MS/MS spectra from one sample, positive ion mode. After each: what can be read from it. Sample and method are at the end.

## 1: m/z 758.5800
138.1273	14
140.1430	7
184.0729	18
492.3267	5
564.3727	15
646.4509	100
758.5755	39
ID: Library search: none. Candidate ion formulas, none certain: C42H80NO10+ 0.11. Low-mass fragments fit 140.1430 C9H18N+, 138.1273 C9H16N+. Retention 20.9 min.

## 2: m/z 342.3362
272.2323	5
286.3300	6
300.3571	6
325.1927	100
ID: Best ion formula, uncertain: C21H44NO2+. This scan alone may not settle the call. Some main peaks are unassigned, so the spectrum may be mixed. Retention 21.0 min.

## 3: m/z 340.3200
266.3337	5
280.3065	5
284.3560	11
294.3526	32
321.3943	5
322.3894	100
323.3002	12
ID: Best ion formula, uncertain: C21H42NO2+. Some main peaks are unassigned, so the spectrum may be mixed. Retention 21.1 min.

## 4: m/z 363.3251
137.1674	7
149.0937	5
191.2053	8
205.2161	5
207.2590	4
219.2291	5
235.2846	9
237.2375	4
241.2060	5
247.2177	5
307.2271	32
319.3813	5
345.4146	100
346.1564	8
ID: Best ion formula, uncertain: C24H43O2+. This scan alone may not settle the call. Some main peaks are unassigned, so the spectrum may be mixed. Retention 21.2 min.

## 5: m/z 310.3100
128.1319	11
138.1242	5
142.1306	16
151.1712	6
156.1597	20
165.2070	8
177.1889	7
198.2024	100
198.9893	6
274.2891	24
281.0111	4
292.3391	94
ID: Best ion formula, uncertain: C20H40NO+. This scan alone may not settle the call. Some main peaks are unassigned, so the spectrum may be mixed. Retention 21.3 min.

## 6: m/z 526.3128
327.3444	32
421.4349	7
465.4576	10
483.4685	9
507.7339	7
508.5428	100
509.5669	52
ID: Ion formula C24H49NO9P+; adduct and structure open. This scan alone may not settle the call. Some main peaks are unassigned, so the spectrum may be mixed. Retention 21.3 min.

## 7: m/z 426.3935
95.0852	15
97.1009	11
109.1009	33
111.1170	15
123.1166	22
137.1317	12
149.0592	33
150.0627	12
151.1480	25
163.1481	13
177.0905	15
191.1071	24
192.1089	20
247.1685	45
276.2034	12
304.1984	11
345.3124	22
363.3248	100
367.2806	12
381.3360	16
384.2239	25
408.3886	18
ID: Best ion formula, uncertain: C26H52NO3+. This scan alone may not settle the call. Estimated probability 0.78. Retention 21.3 min.
Peaks: 381.3360 C24H45O3+; 363.3248 C24H43O2+; 345.3124 C24H41O+; 163.1481 C12H19+; 151.1480 C11H19+; 137.1317 C10H17+; 123.1166 C9H15+; 111.1170 C8H15+; 109.1009 C8H13+; 97.1009 C7H13+; 95.0852 C7H11+

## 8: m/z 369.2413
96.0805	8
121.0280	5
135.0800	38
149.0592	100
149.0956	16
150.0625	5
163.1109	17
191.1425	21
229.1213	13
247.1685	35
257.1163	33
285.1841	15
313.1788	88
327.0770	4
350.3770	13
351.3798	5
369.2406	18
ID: Likely formula C24H32O3 ([M+H]+, ion C24H33O3+). Estimated probability 0.86. Retention 21.3 min.
Peaks: 369.2406 C24H33O3+ (precursor); 313.1788 C20H25O3+; 285.1841 C19H25O2+; 257.1163 C16H17O3+; 247.1685 C16H23O2+; 229.1213 C15H17O2+; 191.1425 C13H19O+; 163.1109 C11H15O+; 149.0956 C10H13O+; 149.0592 C9H9O2+; 135.0800 C9H11O+; 121.0280 C7H5O2+

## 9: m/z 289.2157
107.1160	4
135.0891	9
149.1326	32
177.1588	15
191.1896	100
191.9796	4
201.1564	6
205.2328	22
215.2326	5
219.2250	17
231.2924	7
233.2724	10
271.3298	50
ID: Ion formula C19H29O2+; adduct and structure open. This scan alone may not settle the call. Some main peaks are unassigned, so the spectrum may be mixed. Retention 21.3 min.

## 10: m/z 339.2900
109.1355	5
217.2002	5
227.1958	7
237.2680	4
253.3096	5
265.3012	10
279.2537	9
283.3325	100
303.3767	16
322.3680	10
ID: Ion formula C21H39O3+; adduct and structure open. This scan alone may not settle the call. Some main peaks are unassigned, so the spectrum may be mixed. Retention 21.4 min.

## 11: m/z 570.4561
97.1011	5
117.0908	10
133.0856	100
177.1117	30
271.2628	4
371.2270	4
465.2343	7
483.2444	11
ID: Likely formula C29H60O9 ([M+NH4]+, ion C29H64NO9+). Class: Organooxygen compounds. Estimated probability 0.88. Retention 21.5 min.
Ranked candidates for C29H60O9 [M+NH4]+: CCCCCCCCCCCC(C)OCCOCCOCCOCCOCCOCCOCCOCCO 0.27; CCCCCCCCCCCCCOCCOCCOCCOCCOCCOCCOCCOCCO 0.18; not listed 0.55
Peaks: 371.2270 C16H35O9+; 271.2628 C17H35O2+; 177.1117 C8H17O4+; 133.0856 C6H13O3+; 117.0908 C6H13O2+; 97.1011 C7H13+

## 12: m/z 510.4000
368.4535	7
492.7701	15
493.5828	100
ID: Best ion formula, uncertain: C26H56NO8+. This scan alone may not settle the call. Some main peaks are unassigned, so the spectrum may be mixed. Retention 21.5 min.

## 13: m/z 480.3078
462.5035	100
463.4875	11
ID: Best ion formula, uncertain: C23H47NO7P+. Some main peaks are unassigned, so the spectrum may be mixed. Retention 21.5 min.

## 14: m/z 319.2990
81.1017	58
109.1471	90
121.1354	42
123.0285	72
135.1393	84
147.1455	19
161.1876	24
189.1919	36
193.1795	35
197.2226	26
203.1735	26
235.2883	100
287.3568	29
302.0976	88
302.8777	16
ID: Ion formula C22H39O+; adduct and structure open. This scan alone may not settle the call. Some main peaks are unassigned, so the spectrum may be mixed. Retention 21.5 min.

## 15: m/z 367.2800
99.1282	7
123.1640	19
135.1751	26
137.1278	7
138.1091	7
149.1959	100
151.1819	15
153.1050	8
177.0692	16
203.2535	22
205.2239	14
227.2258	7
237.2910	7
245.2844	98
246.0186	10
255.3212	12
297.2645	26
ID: Best ion formula, uncertain: C22H39O4+. This scan alone may not settle the call. Some main peaks are unassigned, so the spectrum may be mixed. Retention 21.6 min.

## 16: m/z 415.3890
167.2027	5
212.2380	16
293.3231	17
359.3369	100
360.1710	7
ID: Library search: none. Candidate ion formulas, none certain: C24H51N2O3+ 0.21. Retention 21.7 min.

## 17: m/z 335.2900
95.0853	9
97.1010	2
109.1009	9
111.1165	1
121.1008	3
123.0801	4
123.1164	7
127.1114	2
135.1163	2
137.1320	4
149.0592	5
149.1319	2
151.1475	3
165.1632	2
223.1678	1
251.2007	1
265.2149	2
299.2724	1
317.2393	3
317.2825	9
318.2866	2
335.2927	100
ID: Best ion formula, uncertain: C22H39O2+. Estimated probability 0.80. Retention 21.7 min.
Peaks: 335.2927 C22H39O2+ (precursor); 317.2825 C22H37O+; 299.2724 C22H35+; 265.2149 C17H29O2+; 251.2007 C16H27O2+; 223.1678 C14H23O2+; 165.1632 C12H21+; 151.1475 C11H19+; 149.1319 C11H17+; 137.1320 C10H17+; 135.1163 C10H15+; 127.1114 C8H15O+; 123.1164 C9H15+; 123.0801 C8H11O+; 121.1008 C9H13+; 111.1165 C8H15+; 109.1009 C8H13+; 97.1010 C7H13+; 95.0853 C7H11+

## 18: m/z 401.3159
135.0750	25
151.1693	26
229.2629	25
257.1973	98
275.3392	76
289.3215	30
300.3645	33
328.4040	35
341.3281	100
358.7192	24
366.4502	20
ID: Best ion formula, uncertain: C25H41N2O2+. This scan alone may not settle the call. Some main peaks are unassigned, so the spectrum may be mixed. Retention 21.9 min.

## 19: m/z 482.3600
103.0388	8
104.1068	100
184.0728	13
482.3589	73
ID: Likely the lipid LPC O-16:0 (C24H52NO6P, [M+H]+). Estimated probability 0.83. Retention 22.0 min.
Peaks: 482.3589 C24H53NO6P+ (precursor); 184.0728 C5H15NO4P+; 104.1068 C5H14NO+; 103.0388 C4H7O3+

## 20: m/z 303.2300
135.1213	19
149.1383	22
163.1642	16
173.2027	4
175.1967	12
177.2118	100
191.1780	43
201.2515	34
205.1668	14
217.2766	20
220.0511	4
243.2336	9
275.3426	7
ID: Best ion formula, uncertain: C20H31O2+. This scan alone may not settle the call. Some main peaks are unassigned, so the spectrum may be mixed. Retention 22.0 min.

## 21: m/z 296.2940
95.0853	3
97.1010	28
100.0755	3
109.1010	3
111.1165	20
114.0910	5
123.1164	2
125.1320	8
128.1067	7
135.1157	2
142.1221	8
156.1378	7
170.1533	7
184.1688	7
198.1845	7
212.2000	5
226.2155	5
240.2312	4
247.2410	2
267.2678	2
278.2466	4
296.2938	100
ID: Likely formula C19H37NO ([M+H]+, ion C19H38NO+). Estimated probability 0.96. Retention 22.1 min.
Peaks: 296.2938 C19H38NO+ (precursor); 267.2678 C18H35O+; 247.2410 C18H31+; 240.2312 C15H30NO+; 226.2155 C14H28NO+; 212.2000 C13H26NO+; 198.1845 C12H24NO+; 184.1688 C11H22NO+; 170.1533 C10H20NO+; 156.1378 C9H18NO+; 142.1221 C8H16NO+; 135.1157 C10H15+; 128.1067 C7H14NO+; 125.1320 C9H17+; 123.1164 C9H15+; 114.0910 C6H12NO+; 111.1165 C8H15+; 109.1010 C8H13+; 100.0755 C5H10NO+; 97.1010 C7H13+; 95.0853 C7H11+

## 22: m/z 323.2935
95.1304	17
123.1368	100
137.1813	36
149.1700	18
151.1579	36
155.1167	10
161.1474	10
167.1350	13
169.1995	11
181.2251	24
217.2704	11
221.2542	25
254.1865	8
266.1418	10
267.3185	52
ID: Ion formula C21H39O2+; adduct and structure open. This scan alone may not settle the call. Some main peaks are unassigned, so the spectrum may be mixed. Retention 22.1 min.

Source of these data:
Species: Homo sapiens
MS platform: LTQ Orbitrap Velos
Material: primary human airway epithelial cells
Treatment: mock infection
Method: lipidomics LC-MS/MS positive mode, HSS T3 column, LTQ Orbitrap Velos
Time: 0 h
Data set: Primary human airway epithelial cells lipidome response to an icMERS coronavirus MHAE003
